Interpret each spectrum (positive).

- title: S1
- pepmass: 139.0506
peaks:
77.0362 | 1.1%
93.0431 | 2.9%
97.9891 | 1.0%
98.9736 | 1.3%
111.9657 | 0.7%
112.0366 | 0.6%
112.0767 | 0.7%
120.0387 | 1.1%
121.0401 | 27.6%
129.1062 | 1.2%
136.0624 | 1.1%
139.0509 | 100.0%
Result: C6H7N2O2+; most likely C6H6N2O2 as [M+H]+. No structure assigned. A better scan would help confirm this. Confidence 0.93. Retention 0.4 min.
Peaks:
  121.0401 = C6H5N2O+ (H2O lost)
  139.0509 = C6H7N2O2+ (precursor)
Ranked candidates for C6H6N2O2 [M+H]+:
  Urocanic acid, O=C(O)C=Cc1cnc[nH]1: 0.32
  not listed: 0.68

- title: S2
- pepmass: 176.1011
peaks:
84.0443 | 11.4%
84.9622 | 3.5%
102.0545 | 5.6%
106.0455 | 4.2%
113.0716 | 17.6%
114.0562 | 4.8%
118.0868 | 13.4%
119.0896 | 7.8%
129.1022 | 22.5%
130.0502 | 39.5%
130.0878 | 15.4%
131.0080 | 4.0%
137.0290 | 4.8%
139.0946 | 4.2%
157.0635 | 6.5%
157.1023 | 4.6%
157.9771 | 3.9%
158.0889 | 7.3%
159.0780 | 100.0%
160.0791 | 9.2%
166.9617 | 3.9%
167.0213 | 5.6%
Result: Fragments with one fitting formula: 102.0545 C4H8NO2+. Retention 0.4 min.

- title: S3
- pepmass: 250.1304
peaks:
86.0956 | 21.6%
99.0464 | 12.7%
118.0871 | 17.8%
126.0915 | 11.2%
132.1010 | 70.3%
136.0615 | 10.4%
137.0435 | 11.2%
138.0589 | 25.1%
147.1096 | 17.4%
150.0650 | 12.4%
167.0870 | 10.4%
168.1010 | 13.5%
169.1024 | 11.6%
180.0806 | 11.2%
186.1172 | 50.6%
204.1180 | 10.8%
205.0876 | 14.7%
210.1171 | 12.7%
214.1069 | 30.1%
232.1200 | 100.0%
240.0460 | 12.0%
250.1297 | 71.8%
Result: Ion formula probably C10H20NO6+. Confidence 0.59. Retention 0.4 min.
Peaks:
  86.0956 = C5H12N+
  118.0871 = C5H12NO2+
  126.0915 = C7H12NO+
  132.1010 = C6H14NO2+
  136.0615 = C4H10NO4+
  137.0435 = C4H9O5+
  168.1010 = C9H14NO2+ (CH6O4 lost)
  214.1069 = C10H16NO4+ (2 H2O lost)
  232.1200 = C10H18NO5+ (H2O lost)
  250.1297 = C10H20NO6+ (precursor)

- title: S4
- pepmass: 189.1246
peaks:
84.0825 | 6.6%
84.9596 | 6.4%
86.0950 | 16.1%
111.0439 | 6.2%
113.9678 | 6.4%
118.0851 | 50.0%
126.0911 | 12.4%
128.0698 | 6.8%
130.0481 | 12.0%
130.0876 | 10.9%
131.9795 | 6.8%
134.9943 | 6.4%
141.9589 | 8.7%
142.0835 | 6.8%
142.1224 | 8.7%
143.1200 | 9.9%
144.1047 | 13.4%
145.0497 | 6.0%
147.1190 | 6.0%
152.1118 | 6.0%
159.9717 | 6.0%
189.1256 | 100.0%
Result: C8H17N2O3+; most likely C8H16N2O3 as [M+H]+. No structure assigned. Retention 0.4 min.

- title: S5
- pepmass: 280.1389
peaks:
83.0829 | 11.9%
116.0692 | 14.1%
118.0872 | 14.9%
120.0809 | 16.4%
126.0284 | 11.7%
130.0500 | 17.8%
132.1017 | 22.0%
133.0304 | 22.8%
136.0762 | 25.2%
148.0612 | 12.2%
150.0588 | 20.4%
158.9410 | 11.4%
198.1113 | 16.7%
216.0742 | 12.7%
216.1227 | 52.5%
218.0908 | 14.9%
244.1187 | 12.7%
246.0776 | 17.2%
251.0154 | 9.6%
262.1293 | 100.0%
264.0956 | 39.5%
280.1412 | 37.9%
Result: C11H22NO7+; most likely C11H21NO7 as [M+H]+. No structure assigned. A better scan would help confirm this. Confidence 0.92. Retention 0.5 min.
Peaks:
  116.0692 = C5H10NO2+
  118.0872 = C5H12NO2+
  120.0809 = C8H10N+
  130.0500 = C5H8NO3+
  132.1017 = C6H14NO2+
  136.0762 = C8H10NO+
  148.0612 = C5H10NO4+
  198.1113 = C10H16NO3+ (CH6O4 lost)
  216.1227 = C10H18NO4+ (CH2O2 + H2O lost)
  244.1187 = C11H18NO5+ (2 H2O lost)
  262.1293 = C11H20NO6+ (H2O lost)
  280.1412 = C11H22NO7+ (precursor)
Ranked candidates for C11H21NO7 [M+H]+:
  N-(1-Deoxy-1-fructosyl)valine, CC(C)C(NCC1(O)OC(CO)C(O)C1O)C(=O)O: 0.21
  CC(C)C(NCC(=O)C(O)C(O)C(O)CO)C(=O)O: 0.11
  N-(1-deoxy-fructopyranos-1-yl)-valine betaine, CC(C)C(NCC1(O)OCC(O)C(O)C1O)C(=O)O: 0.09
  CC(C)C(NC(C=O)C(O)C(O)C(O)CO)C(=O)O: 0.07
  not listed: 0.52

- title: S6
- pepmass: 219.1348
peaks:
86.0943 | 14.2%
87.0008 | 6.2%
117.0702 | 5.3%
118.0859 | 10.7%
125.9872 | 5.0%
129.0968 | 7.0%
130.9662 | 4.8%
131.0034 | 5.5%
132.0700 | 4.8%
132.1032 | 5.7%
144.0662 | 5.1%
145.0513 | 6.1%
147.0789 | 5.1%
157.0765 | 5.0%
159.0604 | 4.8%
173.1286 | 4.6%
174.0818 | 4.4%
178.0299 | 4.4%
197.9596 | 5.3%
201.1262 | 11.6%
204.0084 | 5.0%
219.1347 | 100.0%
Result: Composition C9H19N2O4+; not identified further. A better scan would help confirm this. Retention 0.5 min.

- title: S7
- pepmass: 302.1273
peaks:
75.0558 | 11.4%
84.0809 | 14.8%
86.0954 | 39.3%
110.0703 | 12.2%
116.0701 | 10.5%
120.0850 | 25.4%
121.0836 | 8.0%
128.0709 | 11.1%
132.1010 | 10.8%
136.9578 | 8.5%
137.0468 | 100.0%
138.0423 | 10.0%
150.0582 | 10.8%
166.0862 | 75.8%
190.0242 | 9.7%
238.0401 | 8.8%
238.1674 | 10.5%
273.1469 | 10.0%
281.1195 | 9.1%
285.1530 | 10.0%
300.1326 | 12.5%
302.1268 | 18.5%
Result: Ion formula probably C14H16N5O3+. A better scan would help confirm this. Confidence 0.71. Retention 0.5 min.
Peaks:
  75.0558 = C2H7N2O+
  84.0809 = C5H10N+
  110.0703 = C5H8N3+
  116.0701 = C5H10NO2+
  128.0709 = C6H10NO2+
  137.0468 = C5H5N4O+
  166.0862 = C9H12NO2+
  302.1268 = C14H16N5O3+ (precursor)

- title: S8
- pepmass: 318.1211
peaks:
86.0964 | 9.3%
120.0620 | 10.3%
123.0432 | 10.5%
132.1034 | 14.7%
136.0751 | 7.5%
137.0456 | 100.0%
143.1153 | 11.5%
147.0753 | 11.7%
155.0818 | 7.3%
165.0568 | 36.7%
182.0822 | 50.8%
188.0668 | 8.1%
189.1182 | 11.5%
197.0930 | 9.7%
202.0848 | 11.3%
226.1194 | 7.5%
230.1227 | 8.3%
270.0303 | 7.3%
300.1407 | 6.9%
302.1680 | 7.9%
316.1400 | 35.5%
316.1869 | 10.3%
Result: Fragments with one fitting formula: 147.0753 C5H11N2O3+, 132.1034 C6H14NO2+, 86.0964 C5H12N+. Ranked ion formulas (unconfirmed): C14H16N5O4+ (77% of fragment height). Retention 0.5 min.

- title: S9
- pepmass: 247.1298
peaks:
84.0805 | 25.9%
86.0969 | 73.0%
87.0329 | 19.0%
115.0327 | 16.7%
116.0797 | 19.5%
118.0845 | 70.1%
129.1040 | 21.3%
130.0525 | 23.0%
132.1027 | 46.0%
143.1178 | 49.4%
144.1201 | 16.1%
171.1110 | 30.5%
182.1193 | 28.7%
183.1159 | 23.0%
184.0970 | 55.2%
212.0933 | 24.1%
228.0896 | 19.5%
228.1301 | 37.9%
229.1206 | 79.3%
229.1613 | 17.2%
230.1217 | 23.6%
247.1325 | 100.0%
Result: Neutral losses: H2O to 229.1206, H2O + NH3 to 212.0933. Fragments with one fitting formula: 129.1040 C6H13N2O+, 86.0969 C5H12N+, 84.0805 C5H10N+. Possible markers: 86.0969 (leucine or isoleucine immonium), 84.0805 (lysine or pipecolate immonium). Retention 0.5 min.

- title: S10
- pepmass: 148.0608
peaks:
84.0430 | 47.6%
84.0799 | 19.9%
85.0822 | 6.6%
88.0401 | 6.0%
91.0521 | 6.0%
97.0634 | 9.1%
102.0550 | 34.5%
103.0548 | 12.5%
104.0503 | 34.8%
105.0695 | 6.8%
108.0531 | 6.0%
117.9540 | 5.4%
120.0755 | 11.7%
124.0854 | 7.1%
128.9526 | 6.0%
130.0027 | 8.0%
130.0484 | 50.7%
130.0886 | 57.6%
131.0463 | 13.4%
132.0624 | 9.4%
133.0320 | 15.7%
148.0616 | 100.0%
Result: Composition C5H10NO4+; not identified further. Retention 0.5 min.

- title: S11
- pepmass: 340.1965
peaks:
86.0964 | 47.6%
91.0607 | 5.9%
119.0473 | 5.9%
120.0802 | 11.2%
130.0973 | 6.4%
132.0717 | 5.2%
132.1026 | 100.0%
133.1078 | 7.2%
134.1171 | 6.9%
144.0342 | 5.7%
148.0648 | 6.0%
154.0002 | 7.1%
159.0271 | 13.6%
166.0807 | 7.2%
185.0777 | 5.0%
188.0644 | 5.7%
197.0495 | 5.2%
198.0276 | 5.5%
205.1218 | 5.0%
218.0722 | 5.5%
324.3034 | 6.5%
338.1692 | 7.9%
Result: Fragments with one fitting formula: 134.1171 C6H16NO2+, 86.0964 C5H12N+. Possible markers: 86.0964 (leucine or isoleucine immonium). Retention 0.5 min.

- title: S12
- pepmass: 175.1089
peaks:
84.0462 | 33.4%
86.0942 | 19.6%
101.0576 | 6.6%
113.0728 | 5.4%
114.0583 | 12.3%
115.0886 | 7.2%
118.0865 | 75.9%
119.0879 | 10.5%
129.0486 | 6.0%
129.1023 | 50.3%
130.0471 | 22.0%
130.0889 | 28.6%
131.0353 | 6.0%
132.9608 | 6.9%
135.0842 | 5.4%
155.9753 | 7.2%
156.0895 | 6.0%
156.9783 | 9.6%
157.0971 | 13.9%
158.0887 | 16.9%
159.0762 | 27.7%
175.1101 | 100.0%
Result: Neutral losses: H2O to 157.0971, CH2O2 to 129.1023, C3H9NO2 to 84.0462. Ranked ion formulas (unconfirmed): C7H15N2O3+ (42% of fragment height). Top candidate: [M+H]+ of C7H14N2O3. Under C7H15N2O3+: fragments: 159.0762 C6H11N2O3+, 157.0971 C7H13N2O2+, 129.1023 C6H13N2O+, 118.0865 C5H12NO2+, 84.0462 C4H6NO+. Retention 0.6 min.

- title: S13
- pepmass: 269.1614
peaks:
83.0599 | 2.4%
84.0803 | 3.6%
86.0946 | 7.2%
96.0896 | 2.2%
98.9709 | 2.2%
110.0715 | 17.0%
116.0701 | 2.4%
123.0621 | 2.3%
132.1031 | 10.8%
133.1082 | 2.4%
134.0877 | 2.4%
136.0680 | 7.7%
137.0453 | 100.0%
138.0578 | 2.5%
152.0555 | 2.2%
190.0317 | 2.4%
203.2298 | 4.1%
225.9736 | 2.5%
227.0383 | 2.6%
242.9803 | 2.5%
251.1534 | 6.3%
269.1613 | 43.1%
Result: C12H21N4O3+; most likely C12H20N4O3 as [M+H]+. No structure assigned. A better scan would help confirm this. Confidence 0.75. Retention 0.6 min.
Peaks:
  110.0715 = C5H8N3+
  132.1031 = C6H14NO2+
  137.0453 = C5H5N4O+
  269.1613 = C12H21N4O3+ (precursor)
Ranked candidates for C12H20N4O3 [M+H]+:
  Histidinyl-Leucine, CC(C)CC(NC(=O)C(N)Cc1c[nH]cn1)C(=O)O: 0.16
  Histidinyl-Isoleucine, CCC(C)C(NC(=O)C(N)Cc1c[nH]cn1)C(=O)O: 0.10
  CC(C)CC(NC(=O)C(N)Cn1cccn1)C(=O)O (in silico): 0.03
  not listed: 0.71

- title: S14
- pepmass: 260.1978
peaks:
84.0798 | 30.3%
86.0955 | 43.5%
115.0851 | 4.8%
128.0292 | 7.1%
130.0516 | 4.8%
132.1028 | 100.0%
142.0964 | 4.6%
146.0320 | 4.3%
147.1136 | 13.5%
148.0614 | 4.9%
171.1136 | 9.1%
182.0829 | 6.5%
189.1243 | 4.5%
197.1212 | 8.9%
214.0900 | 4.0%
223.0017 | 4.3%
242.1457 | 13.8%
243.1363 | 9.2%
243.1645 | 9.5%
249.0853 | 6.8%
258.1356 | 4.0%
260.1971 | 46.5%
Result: C12H26N3O3+; most likely C12H25N3O3 as [M+H]+. No structure assigned. Confidence 0.83. Retention 0.6 min.
Peaks:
  84.0798 = C5H10N+
  86.0955 = C5H12N+
  115.0851 = C5H11N2O+
  130.0516 = C5H8NO3+
  132.1028 = C6H14NO2+
  142.0964 = C6H12N3O+
  147.1136 = C6H15N2O2+
  171.1136 = C8H15N2O2+ (C4H11NO lost)
  189.1243 = C8H17N2O3+ (C4H9N lost)
  260.1971 = C12H26N3O3+ (precursor)

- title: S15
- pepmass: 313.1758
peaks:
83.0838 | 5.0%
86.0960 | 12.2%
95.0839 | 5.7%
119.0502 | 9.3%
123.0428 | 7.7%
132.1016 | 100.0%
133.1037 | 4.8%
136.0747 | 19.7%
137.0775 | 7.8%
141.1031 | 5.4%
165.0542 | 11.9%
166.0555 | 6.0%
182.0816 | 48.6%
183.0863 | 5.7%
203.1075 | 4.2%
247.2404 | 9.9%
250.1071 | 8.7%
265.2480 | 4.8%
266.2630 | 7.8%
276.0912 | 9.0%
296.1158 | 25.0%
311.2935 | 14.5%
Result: Fragments with one fitting formula: 86.0960 C5H12N+. Ranked ion formulas (unconfirmed): C15H25N2O5+ (55% of fragment height). Retention 0.6 min.

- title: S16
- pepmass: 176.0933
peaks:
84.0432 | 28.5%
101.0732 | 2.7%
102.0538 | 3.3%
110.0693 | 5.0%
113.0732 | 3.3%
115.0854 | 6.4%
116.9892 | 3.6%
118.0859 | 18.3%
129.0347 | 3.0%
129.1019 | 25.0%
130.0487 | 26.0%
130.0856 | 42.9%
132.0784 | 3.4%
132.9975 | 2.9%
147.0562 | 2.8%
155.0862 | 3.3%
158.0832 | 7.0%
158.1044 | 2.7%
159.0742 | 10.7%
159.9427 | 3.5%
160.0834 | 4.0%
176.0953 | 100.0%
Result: Neutral losses: H2O to 158.0832. Fragments with one fitting formula: 118.0859 C5H12NO2+. Retention 0.6 min.

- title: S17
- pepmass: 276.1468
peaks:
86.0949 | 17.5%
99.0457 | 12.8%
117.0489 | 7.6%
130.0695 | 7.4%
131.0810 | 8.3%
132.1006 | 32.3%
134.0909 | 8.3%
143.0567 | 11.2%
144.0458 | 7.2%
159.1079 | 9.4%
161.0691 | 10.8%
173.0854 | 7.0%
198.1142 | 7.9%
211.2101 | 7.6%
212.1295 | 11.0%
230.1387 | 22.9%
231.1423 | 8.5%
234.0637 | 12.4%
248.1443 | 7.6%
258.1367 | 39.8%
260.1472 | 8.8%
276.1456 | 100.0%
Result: Ion formula probably C12H22NO6+. A better scan would help confirm this. Retention 0.6 min.

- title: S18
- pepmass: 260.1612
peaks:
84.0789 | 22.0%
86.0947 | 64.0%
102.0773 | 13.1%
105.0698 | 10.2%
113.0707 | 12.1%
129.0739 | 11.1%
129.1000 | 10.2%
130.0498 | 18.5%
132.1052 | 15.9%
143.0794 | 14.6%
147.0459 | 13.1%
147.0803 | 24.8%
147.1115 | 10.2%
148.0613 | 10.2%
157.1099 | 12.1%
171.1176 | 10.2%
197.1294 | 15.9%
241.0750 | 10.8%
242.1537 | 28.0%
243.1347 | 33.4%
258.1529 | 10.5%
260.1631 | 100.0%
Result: Ion formula probably C11H22N3O4+. A better scan would help confirm this. Retention 0.7 min.

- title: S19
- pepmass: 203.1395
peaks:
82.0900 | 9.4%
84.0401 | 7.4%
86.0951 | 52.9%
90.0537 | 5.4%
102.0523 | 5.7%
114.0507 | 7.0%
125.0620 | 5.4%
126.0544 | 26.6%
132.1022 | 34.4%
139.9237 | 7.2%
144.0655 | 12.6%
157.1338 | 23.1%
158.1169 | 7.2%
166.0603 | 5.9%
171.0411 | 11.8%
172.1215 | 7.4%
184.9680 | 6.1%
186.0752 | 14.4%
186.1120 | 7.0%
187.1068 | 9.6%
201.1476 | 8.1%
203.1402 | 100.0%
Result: C9H19N2O3+; most likely C9H18N2O3 as [M+H]+. No structure assigned. Class: Carboxylic acids and derivatives. Confidence 0.80. Retention 0.7 min.
Peaks:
  86.0951 = C5H12N+
  90.0537 = C3H8NO2+
  126.0544 = C6H8NO2+ (C3H11NO lost)
  132.1022 = C6H14NO2+ (C3H5NO lost)
  144.0655 = C6H10NO3+ (C3H9N lost)
  157.1338 = C8H17N2O+ (CH2O2 lost)
  158.1169 = C8H16NO2+ (CH3NO lost)
  186.1120 = C9H16NO3+ (NH3 lost)
  187.1068 = C8H15N2O3+ (CH4 lost)
  203.1402 = C9H19N2O3+ (precursor)
Ranked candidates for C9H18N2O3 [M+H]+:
  Ala-Ile, CCC(C)C(NC(=O)C(C)N)C(=O)O: 0.15
  2-(3-aminopropanoylamino)-3-methylpentanoic acid, CCC(C)C(NC(=O)CCN)C(=O)O: 0.08
  Ala-Leu, CC(C)CC(NC(=O)C(C)N)C(=O)O: 0.06
  not listed: 0.71

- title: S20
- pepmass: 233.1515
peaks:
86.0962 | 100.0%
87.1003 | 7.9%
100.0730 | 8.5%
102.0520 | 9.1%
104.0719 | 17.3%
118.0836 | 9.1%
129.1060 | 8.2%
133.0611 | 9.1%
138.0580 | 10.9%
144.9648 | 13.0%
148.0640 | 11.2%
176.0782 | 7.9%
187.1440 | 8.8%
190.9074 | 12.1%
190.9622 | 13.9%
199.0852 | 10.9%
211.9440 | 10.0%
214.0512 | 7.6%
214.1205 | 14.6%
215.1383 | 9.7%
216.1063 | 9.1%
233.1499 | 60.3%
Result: Ion formula probably C10H21N2O4+. Confidence 0.57. Retention 0.7 min.
Peaks:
  86.0962 = C5H12N+
  104.0719 = C4H10NO2+
  133.0611 = C4H9N2O3+
  187.1440 = C9H19N2O2+ (CH2O2 lost)
  215.1383 = C10H19N2O3+ (H2O lost)
  233.1499 = C10H21N2O4+ (precursor)

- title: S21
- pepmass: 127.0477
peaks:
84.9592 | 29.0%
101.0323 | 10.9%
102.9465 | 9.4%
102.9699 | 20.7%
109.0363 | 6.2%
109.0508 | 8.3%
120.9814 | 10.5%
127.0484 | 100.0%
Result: Reads as inorganic or metal-containing ion. A better scan would help confirm this. Confidence 0.68. Retention 0.7 min.

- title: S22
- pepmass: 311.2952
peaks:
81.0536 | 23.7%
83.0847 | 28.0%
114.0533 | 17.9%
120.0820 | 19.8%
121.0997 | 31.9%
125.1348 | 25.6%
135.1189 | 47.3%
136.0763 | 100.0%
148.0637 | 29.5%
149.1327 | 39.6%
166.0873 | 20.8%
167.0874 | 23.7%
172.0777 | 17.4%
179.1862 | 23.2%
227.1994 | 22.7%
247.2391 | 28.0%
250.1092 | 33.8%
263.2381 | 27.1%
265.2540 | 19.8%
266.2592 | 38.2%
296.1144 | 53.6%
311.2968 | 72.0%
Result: Neutral losses: C2H6O to 265.2540. Fragments with one fitting formula: 83.0847 C6H11+. Retention 0.7 min.

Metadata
Sample origin: Mus musculus
Mass spectrometer: maXis
This injection: method: reverse phase C18, ESI positive, maXis Impact HD; material: feces; time: 11 months; extract: ethanol-water (9:1); antibiotics: none; strain: C57Bl/6; health: NASH, HCC, CD8KO; treatment: high-fat diet; genotype: Cd8a knockout
Title: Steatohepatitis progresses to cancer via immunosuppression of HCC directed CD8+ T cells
